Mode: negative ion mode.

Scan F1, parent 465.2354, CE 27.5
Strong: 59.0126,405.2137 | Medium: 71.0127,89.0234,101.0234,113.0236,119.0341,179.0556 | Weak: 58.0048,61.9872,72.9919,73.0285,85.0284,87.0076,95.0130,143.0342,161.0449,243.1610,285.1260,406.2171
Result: Precursor loses C2H4O2 to 405.2137. Ranked ion formulas (unconfirmed): C22H33N4O7- (score 0.17, explains 88%). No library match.

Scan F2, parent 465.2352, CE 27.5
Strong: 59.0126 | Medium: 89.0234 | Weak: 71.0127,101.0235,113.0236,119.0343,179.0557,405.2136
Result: Ranked ion formulas (unconfirmed): C22H33N4O7- (score 0.18, explains 92%). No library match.

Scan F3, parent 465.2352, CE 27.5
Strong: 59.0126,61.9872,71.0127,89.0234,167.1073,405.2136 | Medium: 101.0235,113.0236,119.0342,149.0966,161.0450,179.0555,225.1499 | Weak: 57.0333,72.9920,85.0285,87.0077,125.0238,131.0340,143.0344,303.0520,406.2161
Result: Precursor loses C2H4O2 to 405.2136. Ranked ion formulas (unconfirmed): C22H33N4O7- (score 0.15, explains 85%). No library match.

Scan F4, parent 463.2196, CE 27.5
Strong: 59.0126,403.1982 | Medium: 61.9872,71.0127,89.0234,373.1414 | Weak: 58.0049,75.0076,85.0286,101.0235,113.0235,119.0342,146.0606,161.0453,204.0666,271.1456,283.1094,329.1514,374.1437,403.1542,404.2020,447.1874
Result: Precursor loses C2H4O2 to 403.1982. Ranked ion formulas (unconfirmed): C22H31N4O7- (score 0.37, explains 83%). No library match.

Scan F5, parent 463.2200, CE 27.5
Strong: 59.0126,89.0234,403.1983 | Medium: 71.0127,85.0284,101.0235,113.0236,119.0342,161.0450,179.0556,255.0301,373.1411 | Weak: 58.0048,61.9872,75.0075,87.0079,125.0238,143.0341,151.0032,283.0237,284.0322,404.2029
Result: Precursor loses C2H4O2 to 403.1983. Ranked ion formulas (unconfirmed): C22H31N4O7- (score 0.26, explains 86%). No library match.

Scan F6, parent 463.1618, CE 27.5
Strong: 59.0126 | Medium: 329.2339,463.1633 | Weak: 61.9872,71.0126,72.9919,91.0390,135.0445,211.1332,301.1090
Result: Ranked ion formulas (unconfirmed): C24H23N4O6- (score 0.43, explains 78%). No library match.

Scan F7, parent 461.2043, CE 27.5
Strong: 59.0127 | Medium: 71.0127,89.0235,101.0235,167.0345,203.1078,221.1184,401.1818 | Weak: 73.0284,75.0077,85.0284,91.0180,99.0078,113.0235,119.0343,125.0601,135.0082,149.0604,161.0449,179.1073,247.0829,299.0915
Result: Ranked ion formulas (unconfirmed): C22H29N4O7- (score 0.32, explains 97%). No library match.

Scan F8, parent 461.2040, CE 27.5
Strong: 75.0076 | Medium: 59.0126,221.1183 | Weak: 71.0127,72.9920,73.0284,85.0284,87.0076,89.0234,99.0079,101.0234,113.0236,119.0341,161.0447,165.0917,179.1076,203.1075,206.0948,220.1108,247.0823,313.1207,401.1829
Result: Ion formula C21H33O11-; adduct and structure open.

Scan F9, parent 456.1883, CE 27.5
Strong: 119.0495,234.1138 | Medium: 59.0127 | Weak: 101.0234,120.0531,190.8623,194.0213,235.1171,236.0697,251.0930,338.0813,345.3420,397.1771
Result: Best ion formula, uncertain: C22H26N5O6-. (p = 0.53).
Peaks:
- m/z 251.0930 C13H15O5-
- m/z 234.1138 C13H16NO3-
- m/z 119.0495 C8H7O-

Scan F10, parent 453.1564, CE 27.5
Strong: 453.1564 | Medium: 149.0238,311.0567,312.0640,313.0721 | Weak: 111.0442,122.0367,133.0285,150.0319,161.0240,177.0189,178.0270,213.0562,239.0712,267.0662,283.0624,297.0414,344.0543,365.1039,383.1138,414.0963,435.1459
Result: Best ion formula, uncertain: C25H25O8-. (p = 0.57).
Peaks:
- m/z 453.1564 C25H25O8- (precursor)
- m/z 435.1459 C25H23O7-
- m/z 383.1138 C21H19O7-
- m/z 365.1039 C21H17O6-
- m/z 344.0543 C17H12O8-•
- m/z 313.0721 C17H13O6-
- m/z 312.0640 C17H12O6-•
- m/z 311.0567 C17H11O6-
- m/z 297.0414 C16H9O6-
- m/z 283.0624 C16H11O5-
- m/z 267.0662 C16H11O4-
- m/z 239.0712 C15H11O3-
- m/z 213.0562 C13H9O3-
- m/z 177.0189 C9H5O4-
- m/z 161.0240 C9H5O3-
- m/z 150.0319 C8H6O3-•
- m/z 149.0238 C8H5O3-

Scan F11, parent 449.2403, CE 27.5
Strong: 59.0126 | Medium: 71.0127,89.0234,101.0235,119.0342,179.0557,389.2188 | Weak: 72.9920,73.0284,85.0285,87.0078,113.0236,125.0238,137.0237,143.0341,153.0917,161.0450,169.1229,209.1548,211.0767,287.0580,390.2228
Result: Precursor loses C2H4O2 to 389.2188. Ranked ion formulas (unconfirmed): C22H33N4O6- (score 0.20, explains 88%). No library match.

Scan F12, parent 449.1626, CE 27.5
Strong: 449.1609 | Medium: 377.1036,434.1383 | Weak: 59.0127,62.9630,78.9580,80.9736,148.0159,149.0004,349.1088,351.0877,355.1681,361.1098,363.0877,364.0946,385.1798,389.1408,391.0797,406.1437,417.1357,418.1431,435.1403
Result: Best ion formula, uncertain: C24H22FN4O4-.

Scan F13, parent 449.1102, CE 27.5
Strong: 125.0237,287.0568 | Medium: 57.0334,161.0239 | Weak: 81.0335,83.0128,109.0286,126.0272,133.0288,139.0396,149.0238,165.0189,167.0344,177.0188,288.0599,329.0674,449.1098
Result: Precursor loses C6H10O5 to 287.0568. Ranked ion formulas (unconfirmed): C22H17N4O7- (score 0.37, explains 91%). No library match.

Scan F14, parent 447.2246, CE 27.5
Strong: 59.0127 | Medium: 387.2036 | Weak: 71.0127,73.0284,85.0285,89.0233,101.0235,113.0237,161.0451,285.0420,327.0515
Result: Precursor loses C2H4O2 to 387.2036. Ranked ion formulas (unconfirmed): C22H31N4O6- (score 0.32, explains 80%). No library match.

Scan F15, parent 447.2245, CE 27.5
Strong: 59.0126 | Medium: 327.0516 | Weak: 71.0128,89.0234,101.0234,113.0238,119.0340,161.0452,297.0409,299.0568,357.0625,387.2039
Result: Best ion formula, uncertain: C21H35O10-. This spectrum alone may not be enough to confirm it.

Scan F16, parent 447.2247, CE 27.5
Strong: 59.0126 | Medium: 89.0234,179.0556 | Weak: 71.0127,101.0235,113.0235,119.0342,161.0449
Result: Ranked ion formulas (unconfirmed): C22H31N4O6- (score 0.38, explains 100%). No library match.

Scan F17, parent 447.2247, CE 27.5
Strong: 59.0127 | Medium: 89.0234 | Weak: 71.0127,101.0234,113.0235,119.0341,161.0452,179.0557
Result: Ranked ion formulas (unconfirmed): C22H31N4O6- (score 0.38, explains 100%). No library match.

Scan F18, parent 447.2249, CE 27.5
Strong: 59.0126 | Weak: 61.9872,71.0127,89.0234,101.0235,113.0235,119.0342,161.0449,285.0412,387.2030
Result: Ranked ion formulas (unconfirmed): C22H31N4O6- (score 0.27, explains 79%). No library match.

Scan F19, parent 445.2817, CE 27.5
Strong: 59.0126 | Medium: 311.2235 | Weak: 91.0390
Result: Ranked ion formulas (unconfirmed): C24H37N4O4- (score 0.22, explains 79%). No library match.

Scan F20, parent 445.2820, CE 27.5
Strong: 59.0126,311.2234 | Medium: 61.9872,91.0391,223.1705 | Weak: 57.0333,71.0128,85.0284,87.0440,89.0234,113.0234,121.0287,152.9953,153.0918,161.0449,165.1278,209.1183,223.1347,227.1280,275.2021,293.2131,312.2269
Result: Ranked ion formulas (unconfirmed): C24H37N4O4- (score 0.19, explains 90%). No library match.

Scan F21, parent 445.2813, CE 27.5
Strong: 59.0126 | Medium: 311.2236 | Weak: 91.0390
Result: Ranked ion formulas (unconfirmed): C24H37N4O4- (score 0.19, explains 91%). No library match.

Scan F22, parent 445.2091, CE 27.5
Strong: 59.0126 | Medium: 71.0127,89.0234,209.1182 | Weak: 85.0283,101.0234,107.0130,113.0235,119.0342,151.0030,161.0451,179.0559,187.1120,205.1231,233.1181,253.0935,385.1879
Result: Best ion formula, uncertain: C21H33O10-. This spectrum alone may not be enough to confirm it.

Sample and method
Study organism: Ormosia hosiei
MS platform: Q Exactive
Study: Reference metabolome of Ormosia hosiei, several tissues, redundant spectra removed
